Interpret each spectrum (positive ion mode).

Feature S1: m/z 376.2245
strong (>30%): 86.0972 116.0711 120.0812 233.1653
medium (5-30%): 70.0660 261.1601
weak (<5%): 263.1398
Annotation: Tentatively Leu-Phe-Pro, CC(C)CC(N)C(=O)NC(Cc1ccccc1)C(=O)N1CCCC1C(=O)O or a related isomer (C20H29N3O4, [M+H]+). Class: Carboxylic acids and derivatives. RT = 4.4 min.
Candidates for C20H29N3O4 [M+H]+, with the chance of each: Leu-Phe-Pro, CC(C)CC(N)C(=O)NC(Cc1ccccc1)C(=O)N1CCCC1C(=O)O (25%) | Ile-Phe-Pro, CCC(C)C(N)C(=O)NC(Cc1ccccc1)C(=O)N1CCCC1C(=O)O (9%) | Phe-Leu-Pro, CC(C)CC(NC(=O)C(N)Cc1ccccc1)C(=O)N1CCCC1C(=O)O (4%) | Phe-Ile-Pro, CCC(C)C(NC(=O)C(N)Cc1ccccc1)C(=O)N1CCCC1C(=O)O (4%) | something else (58%)
Annotated peaks: 70.0660 C4H8N+ | 86.0972 C5H12N+ | 116.0711 C5H10NO2+ | 120.0812 C8H10N+ | 233.1653 C14H21N2O+ | 261.1601 C15H21N2O2+ | 263.1398 C14H19N2O3+

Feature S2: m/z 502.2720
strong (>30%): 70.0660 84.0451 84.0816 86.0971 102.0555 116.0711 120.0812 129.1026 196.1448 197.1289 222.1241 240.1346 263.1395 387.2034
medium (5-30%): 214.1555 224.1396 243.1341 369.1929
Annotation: Fragments with one fitting formula: 129.1026 C6H13N2O+, 120.0812 C8H10N+, 116.0711 C5H10NO2+, 102.0555 C4H8NO2+, 86.0971 C5H12N+, 84.0816 C5H10N+, 84.0451 C4H6NO+, 70.0660 C4H8N+. Often a marker: 120.0812 (phenylalanine immonium), 86.0971 (leucine or isoleucine immonium), 84.0816 (lysine or pipecolate immonium); isomers are possible. RT = 4.4 min

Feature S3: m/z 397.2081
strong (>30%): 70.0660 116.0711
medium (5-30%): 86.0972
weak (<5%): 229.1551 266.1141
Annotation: C18H29N4O6+; most likely C18H28N4O6 as [M+H]+. No structure assigned. Class: Polypeptides. RT = 4.6 min.
Candidates for C18H28N4O6 [M+H]+, with the chance of each: CC(C)CC(NC(=O)CNC(=O)C1CCC(=O)N1)C(=O)N1CCCC1C(=O)O (in silico) (14%) | CCC(C)C(NC(=O)CNC(=O)C1CCC(=O)N1)C(=O)N1CCCC1C(=O)O (in silico) (6%) | something else (80%)
Annotated peaks: 70.0660 C4H8N+ | 86.0972 C5H12N+ | 116.0711 C5H10NO2+ | 229.1551 C11H21N2O3+

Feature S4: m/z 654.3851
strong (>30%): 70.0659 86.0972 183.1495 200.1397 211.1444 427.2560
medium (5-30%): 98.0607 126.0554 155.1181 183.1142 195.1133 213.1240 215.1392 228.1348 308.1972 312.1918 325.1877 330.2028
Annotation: Tentatively CCC(C)C(NC(=O)C(N)CC(N)=O)C(=O)N1CCCC1C(=O)N1CCCC1C(=O)NC(CC(C)C)C(=O)NC(C(=O)O)C(C)O or a related isomer (C30H51N7O9, [M+H]+). Class: Polypeptides. RT = 4.5 min.
Candidates for C30H51N7O9 [M+H]+, with the chance of each: CCC(C)C(NC(=O)C(N)CC(N)=O)C(=O)N1CCCC1C(=O)N1CCCC1C(=O)NC(CC(C)C)C(=O)NC(C(=O)O)C(C)O (52%) | CC(C)CC(NC(=O)C1CCCN1C(=O)C1CCCN1C(=O)C(CC(C)C)NC(=O)C(N)CC(N)=O)C(=O)NC(C(=O)O)C(C)O (6%) | CCC(C)C(NC(=O)C1CCCN1C(=O)C1CCCN1C(=O)C(NC(=O)C(N)CC(N)=O)C(C)CC)C(=O)NC(C(=O)O)C(C)O (in silico) (3%) | something else (39%)
Annotated peaks: 70.0659 C4H8N+ | 86.0972 C5H12N+ | 98.0607 C5H8NO+ | 126.0554 C6H8NO2+ | 155.1181 C8H15N2O+ | 183.1142 C9H15N2O2+ | 183.1495 C10H19N2O+ | 195.1133 C10H15N2O2+ | 200.1397 C9H18N3O2+ | 211.1444 C11H19N2O2+ | 213.1240 C10H17N2O3+ | 215.1392 C10H19N2O3+ | 228.1348 C10H18N3O3+ | 308.1972 C16H26N3O3+ | 312.1918 C15H26N3O4+ | 330.2028 C15H28N3O5+ | 427.2560 C20H35N4O6+

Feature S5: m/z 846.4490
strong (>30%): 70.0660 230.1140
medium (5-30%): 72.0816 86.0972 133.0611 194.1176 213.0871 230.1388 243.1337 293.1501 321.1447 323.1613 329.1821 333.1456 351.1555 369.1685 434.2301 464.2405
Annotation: Fragments with one fitting formula: 86.0972 C5H12N+, 72.0816 C4H10N+, 70.0660 C4H8N+. Often a marker: 86.0972 (leucine or isoleucine immonium), 70.0660 (proline immonium); isomers are possible. RT = 4.6 min

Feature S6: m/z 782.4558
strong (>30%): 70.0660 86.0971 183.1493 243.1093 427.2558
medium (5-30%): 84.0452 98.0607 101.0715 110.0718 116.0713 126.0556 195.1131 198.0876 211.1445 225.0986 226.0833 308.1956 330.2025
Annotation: Fragments with one fitting formula: 126.0556 C6H8NO2+, 116.0713 C5H10NO2+, 110.0718 C5H8N3+, 101.0715 C4H9N2O+, 98.0607 C5H8NO+, 86.0971 C5H12N+, 84.0452 C4H6NO+, 70.0660 C4H8N+. Often a marker: 110.0718 (histidine immonium), 86.0971 (leucine or isoleucine immonium), 84.0452 (glutamate or glutamine fragment); isomers are possible. RT = 4.4 min

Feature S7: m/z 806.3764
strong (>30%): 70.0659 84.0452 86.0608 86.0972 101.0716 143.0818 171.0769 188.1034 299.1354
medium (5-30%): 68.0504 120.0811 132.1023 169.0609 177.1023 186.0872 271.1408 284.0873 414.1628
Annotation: Fragments with one fitting formula: 171.0769 C7H11N2O3+, 169.0609 C7H9N2O3+, 143.0818 C6H11N2O2+, 132.1023 C6H14NO2+, 120.0811 C8H10N+, 101.0716 C4H9N2O+, 86.0972 C5H12N+, 86.0608 C4H8NO+, 84.0452 C4H6NO+, 70.0659 C4H8N+. Often a marker: 120.0811 (phenylalanine immonium), 86.0972 (leucine or isoleucine immonium), 84.0452 (glutamate or glutamine fragment); isomers are possible. RT = 4.5 min

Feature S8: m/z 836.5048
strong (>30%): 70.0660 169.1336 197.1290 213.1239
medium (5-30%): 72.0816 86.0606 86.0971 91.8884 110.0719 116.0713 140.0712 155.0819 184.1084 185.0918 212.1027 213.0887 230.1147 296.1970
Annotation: Fragments with one fitting formula: 155.0819 C7H11N2O2+, 140.0712 C7H10NO2+, 116.0713 C5H10NO2+, 86.0971 C5H12N+, 86.0606 C4H8NO+, 72.0816 C4H10N+, 70.0660 C4H8N+. Often a marker: 86.0971 (leucine or isoleucine immonium), 70.0660 (proline immonium); isomers are possible. RT = 4.5 min

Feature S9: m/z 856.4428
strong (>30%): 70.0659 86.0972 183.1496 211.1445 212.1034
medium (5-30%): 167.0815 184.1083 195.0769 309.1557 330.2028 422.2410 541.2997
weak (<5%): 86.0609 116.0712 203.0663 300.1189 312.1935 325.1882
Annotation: Best ion formula, uncertain: C37H62N9O14+. RT = 4.7 min.
Annotated peaks: 70.0659 C4H8N+ | 86.0609 C4H8NO+ | 86.0972 C5H12N+ | 116.0712 C5H10NO2+ | 167.0815 C8H11N2O2+ | 183.1496 C10H19N2O+ | 184.1083 C8H14N3O2+ | 195.0769 C9H11N2O3+ | 203.0663 C7H11N2O5+ | 211.1445 C11H19N2O2+ | 212.1034 C9H14N3O3+ | 330.2028 C15H28N3O5+

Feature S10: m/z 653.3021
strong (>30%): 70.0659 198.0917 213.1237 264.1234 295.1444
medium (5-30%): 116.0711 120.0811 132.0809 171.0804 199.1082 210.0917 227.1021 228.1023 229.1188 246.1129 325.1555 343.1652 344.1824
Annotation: C30H45N4O12+; most likely C30H44N4O12 as [M+H]+. No structure assigned. RT = 4.6 min.
Candidates for C30H44N4O12 [M+H]+, with the chance of each: CC(C)C(NC(=O)C(CCC(=O)O)NC(=O)C1CCCN1C(=O)C(Cc1ccccc1)NCC(=O)C(O)C(O)C(O)CO)C(=O)O (in silico) (12%) | something else (88%)
Annotated peaks: 70.0659 C4H8N+ | 116.0711 C5H10NO2+ | 120.0811 C8H10N+ | 132.0809 C9H10N+ | 171.0804 C12H11O+ | 198.0917 C13H12NO+ | 199.1082 C9H15N2O3+ | 210.0917 C14H12NO+ | 213.1237 C10H17N2O3+ | 228.1023 C14H14NO2+ | 229.1188 C10H17N2O4+ | 246.1129 C14H16NO3+ | 264.1234 C14H18NO4+ | 295.1444 C18H19N2O2+ | 325.1555 C19H21N2O3+ | 343.1652 C19H23N2O4+ | 344.1824 C15H26N3O6+

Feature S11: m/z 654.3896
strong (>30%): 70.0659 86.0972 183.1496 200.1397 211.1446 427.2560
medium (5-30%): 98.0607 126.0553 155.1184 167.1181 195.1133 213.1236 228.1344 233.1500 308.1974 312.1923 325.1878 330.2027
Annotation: Fragments with one fitting formula: 155.1184 C8H15N2O+, 126.0553 C6H8NO2+, 98.0607 C5H8NO+, 86.0972 C5H12N+, 70.0659 C4H8N+. Often a marker: 86.0972 (leucine or isoleucine immonium), 70.0659 (proline immonium); isomers are possible. RT = 4.5 min

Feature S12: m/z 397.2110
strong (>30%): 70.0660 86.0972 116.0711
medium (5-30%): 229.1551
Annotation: C18H29N4O6+; most likely C18H28N4O6 as [M+H]+. No structure assigned. Class: Polypeptides. RT = 4.5 min.
Candidates for C18H28N4O6 [M+H]+, with the chance of each: CC(C)CC(NC(=O)CNC(=O)C1CCC(=O)N1)C(=O)N1CCCC1C(=O)O (in silico) (14%) | CCC(C)C(NC(=O)CNC(=O)C1CCC(=O)N1)C(=O)N1CCCC1C(=O)O (in silico) (6%) | something else (80%)
Annotated peaks: 70.0660 C4H8N+ | 86.0972 C5H12N+ | 116.0711 C5H10NO2+ | 229.1551 C11H21N2O3+

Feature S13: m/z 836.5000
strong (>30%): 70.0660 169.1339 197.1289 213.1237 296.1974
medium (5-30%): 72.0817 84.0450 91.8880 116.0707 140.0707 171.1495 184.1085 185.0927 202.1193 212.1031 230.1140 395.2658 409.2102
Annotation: Fragments with one fitting formula: 169.1339 C9H17N2O+, 116.0707 C5H10NO2+, 84.0450 C4H6NO+, 72.0817 C4H10N+, 70.0660 C4H8N+. Often a marker: 70.0660 (proline immonium); isomers are possible. RT = 4.5 min

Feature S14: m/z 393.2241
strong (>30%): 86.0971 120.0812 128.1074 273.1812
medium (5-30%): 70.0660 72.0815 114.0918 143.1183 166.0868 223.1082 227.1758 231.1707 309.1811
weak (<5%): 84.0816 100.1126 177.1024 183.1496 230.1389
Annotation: C17H33N2O8+; most likely C17H32N2O8 as [M+H]+. No structure assigned. RT = 4.5 min.
Annotated peaks: 70.0660 C4H8N+ | 72.0815 C4H10N+ | 86.0971 C5H12N+ | 100.1126 C6H14N+ | 114.0918 C6H12NO+ | 120.0812 C8H10N+ | 128.1074 C7H14NO+ | 143.1183 C7H15N2O+ | 166.0868 C9H12NO2+ | 177.1024 C10H13N2O+ | 183.1496 C10H19N2O+ | 227.1758 C12H23N2O2+ | 230.1389 C11H20NO4+ | 231.1707 C11H23N2O3+ | 273.1812 C13H25N2O4+ | 309.1811 C16H25N2O4+ loss of CH8O4

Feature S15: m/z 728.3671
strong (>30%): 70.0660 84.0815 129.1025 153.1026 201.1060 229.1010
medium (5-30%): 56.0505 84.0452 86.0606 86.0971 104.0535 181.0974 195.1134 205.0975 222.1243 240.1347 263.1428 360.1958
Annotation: Best ion formula, uncertain: C32H54N7O10S+. RT = 4.4 min.
Annotated peaks: 56.0505 C3H6N+ | 70.0660 C4H8N+ | 84.0452 C4H6NO+ | 84.0815 C5H10N+ | 86.0606 C4H8NO+ | 86.0971 C5H12N+ | 104.0535 C4H10NS+ | 129.1025 C6H13N2O+ | 153.1026 C8H13N2O+ | 181.0974 C9H13N2O2+ | 195.1134 C10H15N2O2+ | 201.1060 C9H17N2OS+ | 205.0975 C11H13N2O2+ | 222.1243 C11H16N3O2+ | 240.1347 C11H18N3O3+

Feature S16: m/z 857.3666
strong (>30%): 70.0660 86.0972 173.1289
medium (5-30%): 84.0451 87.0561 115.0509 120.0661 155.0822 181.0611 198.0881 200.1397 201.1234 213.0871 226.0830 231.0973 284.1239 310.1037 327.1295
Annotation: Fragments with one fitting formula: 173.1289 C8H17N2O2+, 155.0822 C7H11N2O2+, 120.0661 C4H10NO3+, 115.0509 C4H7N2O2+, 87.0561 C3H7N2O+, 86.0972 C5H12N+, 84.0451 C4H6NO+, 70.0660 C4H8N+. Often a marker: 86.0972 (leucine or isoleucine immonium), 70.0660 (proline immonium); isomers are possible. RT = 4.5 min

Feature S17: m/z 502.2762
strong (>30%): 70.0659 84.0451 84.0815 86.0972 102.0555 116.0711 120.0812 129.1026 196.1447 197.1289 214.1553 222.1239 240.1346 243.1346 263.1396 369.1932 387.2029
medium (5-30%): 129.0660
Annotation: Ranked ion formulas (unconfirmed): C23H40N3O9+ 0.33. Fragments with one fitting formula: 129.1026 C6H13N2O+, 129.0660 C5H9N2O2+, 120.0812 C8H10N+, 116.0711 C5H10NO2+, 102.0555 C4H8NO2+, 86.0972 C5H12N+, 84.0815 C5H10N+, 84.0451 C4H6NO+, 70.0659 C4H8N+. Often a marker: 120.0812 (phenylalanine immonium), 86.0972 (leucine or isoleucine immonium), 84.0815 (lysine or pipecolate immonium); isomers are possible. RT = 4.4 min

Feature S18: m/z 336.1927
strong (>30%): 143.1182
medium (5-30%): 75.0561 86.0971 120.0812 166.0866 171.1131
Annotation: Tentatively Gly-Leu-Phe, CC(C)CC(NC(=O)CN)C(=O)NC(Cc1ccccc1)C(=O)O or a related isomer (C17H25N3O4, [M+H]+). RT = 4.4 min.
Candidates for C17H25N3O4 [M+H]+, with the chance of each: Gly-Ile-Phe, CCC(C)C(NC(=O)CN)C(=O)NC(Cc1ccccc1)C(=O)O (22%) | Gly-Leu-Phe, CC(C)CC(NC(=O)CN)C(=O)NC(Cc1ccccc1)C(=O)O (19%) | something else (59%)
Annotated peaks: 75.0561 C2H7N2O+ | 86.0971 C5H12N+ | 120.0812 C8H10N+ | 143.1182 C7H15N2O+ | 166.0866 C9H12NO2+ | 171.1131 C8H15N2O2+

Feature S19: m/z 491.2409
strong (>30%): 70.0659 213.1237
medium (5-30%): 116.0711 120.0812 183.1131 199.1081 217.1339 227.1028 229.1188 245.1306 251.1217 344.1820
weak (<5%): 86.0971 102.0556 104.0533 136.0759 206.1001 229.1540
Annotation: Fragments with one fitting formula: 120.0812 C8H10N+, 116.0711 C5H10NO2+, 70.0659 C4H8N+. Often a marker: 120.0812 (phenylalanine immonium), 70.0659 (proline immonium); isomers are possible. RT = 4.5 min

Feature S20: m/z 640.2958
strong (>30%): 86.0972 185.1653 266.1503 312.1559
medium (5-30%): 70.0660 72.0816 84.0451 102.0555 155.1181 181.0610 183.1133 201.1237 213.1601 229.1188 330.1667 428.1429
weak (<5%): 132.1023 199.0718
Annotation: C25H47N5O12P+; most likely C25H46N5O12P as [M+H]+. No structure assigned. RT = 4.6 min.
Annotated peaks: 70.0660 C4H8N+ | 72.0816 C4H10N+ | 84.0451 C4H6NO+ | 86.0972 C5H12N+ | 102.0555 C4H8NO2+ | 132.1023 C6H14NO2+ | 155.1181 C8H15N2O+ | 181.0610 C8H9N2O3+ | 183.1133 C9H15N2O2+ | 185.1653 C10H21N2O+ | 199.0718 C8H11N2O4+ | 201.1237 C9H17N2O3+ | 213.1601 C11H21N2O2+ | 229.1188 C10H17N2O4+ | 266.1503 C13H20N3O3+ | 312.1559 C14H22N3O5+ | 330.1667 C14H24N3O6+ | 428.1429 C14H27N3O10P+

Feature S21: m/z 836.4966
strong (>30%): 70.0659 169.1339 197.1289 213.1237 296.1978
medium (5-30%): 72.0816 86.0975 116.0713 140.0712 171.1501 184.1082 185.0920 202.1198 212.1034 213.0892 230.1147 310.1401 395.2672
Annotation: Fragments with one fitting formula: 171.1501 C9H19N2O+, 169.1339 C9H17N2O+, 140.0712 C7H10NO2+, 116.0713 C5H10NO2+, 72.0816 C4H10N+, 70.0659 C4H8N+. Often a marker: 70.0659 (proline immonium); isomers are possible. RT = 4.4 min

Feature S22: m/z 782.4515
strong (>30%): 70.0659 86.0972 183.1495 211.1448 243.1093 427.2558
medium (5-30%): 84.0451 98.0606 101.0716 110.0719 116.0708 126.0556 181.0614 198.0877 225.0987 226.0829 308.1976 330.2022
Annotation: Fragments with one fitting formula: 126.0556 C6H8NO2+, 116.0708 C5H10NO2+, 110.0719 C5H8N3+, 101.0716 C4H9N2O+, 98.0606 C5H8NO+, 86.0972 C5H12N+, 84.0451 C4H6NO+, 70.0659 C4H8N+. Often a marker: 86.0972 (leucine or isoleucine immonium), 84.0451 (glutamate or glutamine fragment), 70.0659 (proline immonium); isomers are possible. RT = 4.4 min

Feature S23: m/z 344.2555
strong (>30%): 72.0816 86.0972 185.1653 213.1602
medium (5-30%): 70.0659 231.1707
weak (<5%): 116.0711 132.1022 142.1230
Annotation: Tentatively Val-Leu-Ile, CCC(C)C(NC(=O)C(CC(C)C)NC(=O)C(N)C(C)C)C(=O)O or a related isomer (C17H33N3O4, [M+H]+). Class: Polypeptides. RT = 4.4 min.
Candidates for C17H33N3O4 [M+H]+, with the chance of each: Val-Ile-Ile, CCC(C)C(NC(=O)C(NC(=O)C(N)C(C)C)C(C)CC)C(=O)O (6%) | Val-Ile-Leu, CCC(C)C(NC(=O)C(N)C(C)C)C(=O)NC(CC(C)C)C(=O)O (4%) | Val-Leu-Ile, CCC(C)C(NC(=O)C(CC(C)C)NC(=O)C(N)C(C)C)C(=O)O (3%) | something else (87%)
Annotated peaks: 70.0659 C4H8N+ | 72.0816 C4H10N+ | 86.0972 C5H12N+ | 132.1022 C6H14NO2+ | 185.1653 C10H21N2O+ | 213.1602 C11H21N2O2+ | 231.1707 C11H23N2O3+

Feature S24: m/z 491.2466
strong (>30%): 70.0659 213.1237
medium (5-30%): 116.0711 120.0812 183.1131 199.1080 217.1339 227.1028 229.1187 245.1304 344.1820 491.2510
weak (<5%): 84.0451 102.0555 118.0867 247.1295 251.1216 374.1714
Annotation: Fragments with one fitting formula: 120.0812 C8H10N+, 116.0711 C5H10NO2+, 70.0659 C4H8N+. Often a marker: 120.0812 (phenylalanine immonium), 70.0659 (proline immonium); isomers are possible. RT = 4.5 min

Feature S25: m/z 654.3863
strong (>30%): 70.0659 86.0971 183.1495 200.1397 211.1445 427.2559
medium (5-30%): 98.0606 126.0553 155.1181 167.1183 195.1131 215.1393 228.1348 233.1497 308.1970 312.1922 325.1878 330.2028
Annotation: Tentatively CCC(C)C(NC(=O)C(N)CC(N)=O)C(=O)N1CCCC1C(=O)N1CCCC1C(=O)NC(CC(C)C)C(=O)NC(C(=O)O)C(C)O or a related isomer (C30H51N7O9, [M+H]+). RT = 4.3 min.
Candidates for C30H51N7O9 [M+H]+, with the chance of each: CCC(C)C(NC(=O)C(N)CC(N)=O)C(=O)N1CCCC1C(=O)N1CCCC1C(=O)NC(CC(C)C)C(=O)NC(C(=O)O)C(C)O (52%) | CC(C)CC(NC(=O)C1CCCN1C(=O)C1CCCN1C(=O)C(CC(C)C)NC(=O)C(N)CC(N)=O)C(=O)NC(C(=O)O)C(C)O (6%) | CCC(C)C(NC(=O)C1CCCN1C(=O)C1CCCN1C(=O)C(NC(=O)C(N)CC(N)=O)C(C)CC)C(=O)NC(C(=O)O)C(C)O (in silico) (3%) | something else (39%)
Annotated peaks: 70.0659 C4H8N+ | 86.0971 C5H12N+ | 98.0606 C5H8NO+ | 126.0553 C6H8NO2+ | 155.1181 C8H15N2O+ | 167.1183 C9H15N2O+ | 183.1495 C10H19N2O+ | 195.1131 C10H15N2O2+ | 200.1397 C9H18N3O2+ | 211.1445 C11H19N2O2+ | 215.1393 C10H19N2O3+ | 228.1348 C10H18N3O3+ | 233.1497 C10H21N2O4+ | 308.1970 C16H26N3O3+ | 312.1922 C15H26N3O4+ | 330.2028 C15H28N3O5+ | 427.2559 C20H35N4O6+

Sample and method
Sample origin: Bacteroides vulgatus
Instrument: Q Exactive
This injection: extract: methanol-water 1:1; strain: ATCC 8482; treatment: no chemical mixture (control); time: 24 h; method: C18 reverse phase, positive ESI, Q Exactive
Study: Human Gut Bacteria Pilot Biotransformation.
